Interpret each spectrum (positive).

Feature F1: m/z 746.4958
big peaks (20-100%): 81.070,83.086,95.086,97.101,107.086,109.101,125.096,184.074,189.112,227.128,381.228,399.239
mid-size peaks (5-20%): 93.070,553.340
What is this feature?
Formula candidates: C39H73NO10P+ (100% of fragment height). Fragments with one fitting formula: 109.101 C8H13+, 107.086 C8H11+, 97.101 C7H13+, 95.086 C7H11+, 93.070 C7H9+, 83.086 C6H11+, 81.070 C6H9+. Retention 355 s.

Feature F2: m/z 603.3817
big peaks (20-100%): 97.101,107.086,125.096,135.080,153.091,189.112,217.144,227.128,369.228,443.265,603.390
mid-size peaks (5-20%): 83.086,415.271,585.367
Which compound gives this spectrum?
Fragments with one fitting formula: 107.086 C8H11+, 97.101 C7H13+, 83.086 C6H11+. Retention 355 s.

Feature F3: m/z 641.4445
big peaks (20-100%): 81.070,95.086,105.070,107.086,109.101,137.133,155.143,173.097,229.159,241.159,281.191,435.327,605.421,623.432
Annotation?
Best ion formula, uncertain: C39H61O7+. Another ion of the same compound would help confirm this. Confidence 0.75. Retention 355 s.
Annotated peaks: 81.070: C6H9+; 95.086: C7H11+; 105.070: C8H9+; 107.086: C8H11+; 109.101: C8H13+; 137.133: C10H17+; 155.143: C10H19O+; 173.097: C12H13O+; 229.159: C16H21O+; 241.159: C17H21O+; 281.191: C20H25O+; 435.327: C30H43O2+; 605.421: C39H57O5+ (loss of 2 H2O); 623.432: C39H59O6+ (loss of H2O)

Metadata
MS platform: Q Exactive
Run type: blank
Title: Homechem LCMS data
